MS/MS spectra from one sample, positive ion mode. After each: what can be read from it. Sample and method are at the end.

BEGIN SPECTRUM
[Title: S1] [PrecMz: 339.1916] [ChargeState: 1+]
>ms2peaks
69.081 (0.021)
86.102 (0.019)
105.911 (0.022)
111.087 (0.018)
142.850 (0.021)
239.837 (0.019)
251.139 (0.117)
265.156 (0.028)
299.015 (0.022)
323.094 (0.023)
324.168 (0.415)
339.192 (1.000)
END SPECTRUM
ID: Ranked ion formulas (unconfirmed): C17H27N2O5+ (50% of fragment height). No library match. Elutes at 263 s.

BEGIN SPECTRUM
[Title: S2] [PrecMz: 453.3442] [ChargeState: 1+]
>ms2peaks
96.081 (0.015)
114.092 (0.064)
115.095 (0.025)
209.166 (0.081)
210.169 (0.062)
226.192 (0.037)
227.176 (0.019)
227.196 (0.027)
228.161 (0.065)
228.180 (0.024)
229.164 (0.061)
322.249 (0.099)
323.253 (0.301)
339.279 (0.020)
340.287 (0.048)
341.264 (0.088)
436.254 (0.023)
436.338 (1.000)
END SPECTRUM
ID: Ion formula probably C24H45N4O4+. Elutes at 269 s.

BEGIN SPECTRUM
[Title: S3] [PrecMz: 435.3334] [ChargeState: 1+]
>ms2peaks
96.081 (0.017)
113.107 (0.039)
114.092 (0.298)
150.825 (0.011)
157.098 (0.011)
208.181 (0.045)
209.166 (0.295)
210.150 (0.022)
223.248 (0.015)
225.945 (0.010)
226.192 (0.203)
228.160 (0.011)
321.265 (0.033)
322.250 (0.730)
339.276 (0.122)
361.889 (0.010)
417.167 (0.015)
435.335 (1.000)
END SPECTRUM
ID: Ion formula probably C24H43N4O3+. Elutes at 270 s.
Peak formulas, by exact mass: 113.107 C6H13N2+; 114.092 C6H12NO+; 208.181 C12H22N3+; 209.166 C12H21N2O+; 226.192 C12H24N3O+; 321.265 C18H33N4O+; 322.250 C18H32N3O2+; 339.276 C18H35N4O2+ (C6H8O lost); 435.335 C24H43N4O3+ (precursor)

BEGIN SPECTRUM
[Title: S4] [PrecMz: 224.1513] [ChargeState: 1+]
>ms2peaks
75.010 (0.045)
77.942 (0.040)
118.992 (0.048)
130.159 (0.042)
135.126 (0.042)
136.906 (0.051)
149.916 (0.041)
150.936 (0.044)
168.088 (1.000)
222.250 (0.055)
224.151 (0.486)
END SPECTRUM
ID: Mass differences fit C4H8 to 168.088. Small ions: 168.088 C6H10N5O+. No formula scored well. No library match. Elutes at 282 s.

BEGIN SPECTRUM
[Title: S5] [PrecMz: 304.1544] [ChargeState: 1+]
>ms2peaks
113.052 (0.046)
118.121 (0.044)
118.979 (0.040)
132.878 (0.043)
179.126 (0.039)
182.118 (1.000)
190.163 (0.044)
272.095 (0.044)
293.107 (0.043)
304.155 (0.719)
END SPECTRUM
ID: Tentatively Cocaine, COC(=O)C1C(OC(=O)c2ccccc2)CC2CCC1N2C (C17H21NO4, [M+H]+). Class: Benzene and substituted derivatives. Elutes at 328 s.
Peak formulas, by exact mass: 182.118 C10H16NO2+; 304.155 C17H22NO4+ (precursor)
Chance of each structure for C17H21NO4 [M+H]+: Cocaine, COC(=O)C1C(OC(=O)c2ccccc2)CC2CCC1N2C (56%); none of these (44%)

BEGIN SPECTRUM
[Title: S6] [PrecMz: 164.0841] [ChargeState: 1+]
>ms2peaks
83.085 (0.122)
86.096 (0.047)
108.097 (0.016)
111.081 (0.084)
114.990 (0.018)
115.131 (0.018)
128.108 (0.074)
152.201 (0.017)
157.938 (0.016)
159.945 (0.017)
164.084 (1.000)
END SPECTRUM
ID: Ion formula probably C7H15ClNO+. Elutes at 347 s.
Peak formulas, by exact mass: 83.085 C6H11+ (CH4ClNO lost); 86.096 C5H12N+ (C2H3ClO lost); 128.108 C7H14NO+ (HCl lost); 164.084 C7H15ClNO+ (precursor)
Chance of each structure for C7H14ClNO [M+H]+: 7-chloroheptanamide, NC(=O)CCCCCCCl (23%); none of these (77%)

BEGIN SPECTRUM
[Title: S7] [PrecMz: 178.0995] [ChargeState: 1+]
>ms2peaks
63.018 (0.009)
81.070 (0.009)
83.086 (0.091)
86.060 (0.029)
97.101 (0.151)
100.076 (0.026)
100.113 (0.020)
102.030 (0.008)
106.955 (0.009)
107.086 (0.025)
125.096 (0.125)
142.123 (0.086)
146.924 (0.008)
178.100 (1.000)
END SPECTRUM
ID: Tentatively 8-chlorooctanamide, NC(=O)CCCCCCCCl (C8H16ClNO, [M+H]+). Class: Fatty Acyls. Elutes at 407 s.
Peak formulas, by exact mass: 81.070 C6H9+ (C2H8ClNO lost); 83.086 C6H11+ (C2H6ClNO lost); 86.060 C4H8NO+ (C4H9Cl lost); 97.101 C7H13+ (CH4ClNO lost); 100.076 C5H10NO+ (C3H7Cl lost); 100.113 C6H14N+ (C2H3ClO lost); 142.123 C8H16NO+ (HCl lost); 178.100 C8H17ClNO+ (precursor)
Chance of each structure for C8H16ClNO [M+H]+: 8-chlorooctanamide, NC(=O)CCCCCCCCl (63%); none of these (37%)

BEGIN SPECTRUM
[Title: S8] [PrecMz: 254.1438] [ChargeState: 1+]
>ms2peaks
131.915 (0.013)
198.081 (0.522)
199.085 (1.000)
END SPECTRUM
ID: Best structure, with high confidence: Irgarol, CSc1nc(NC2CC2)nc(NC(C)(C)C)n1 (C11H19N5S, [M+H]+). Some main peaks are unassigned, so the spectrum may be mixed. Elutes at 473 s.

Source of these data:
Listed for the study as a whole: Synechococcus, environmental samples
Mass spectrometer: LTQ Orbitrap Elite
Study design: Interlaboratory comparison of LC-MS analysis of marine dissolved organic matter and algal extracts. Samples include algal extract (A) at several dilutions or spikes, a marine sample (M), a blank and a pooled QC.
Preparation in this study: Solid-phase extraction (PPL) of dissolved organic matter; LC-MS/MS on LTQ Orbitrap Elite in positive mode.
Method: LTQ Orbitrap Elite, positive mode, MS2
Data set: DOM Interlab-LC-MS 2021 Lab 04
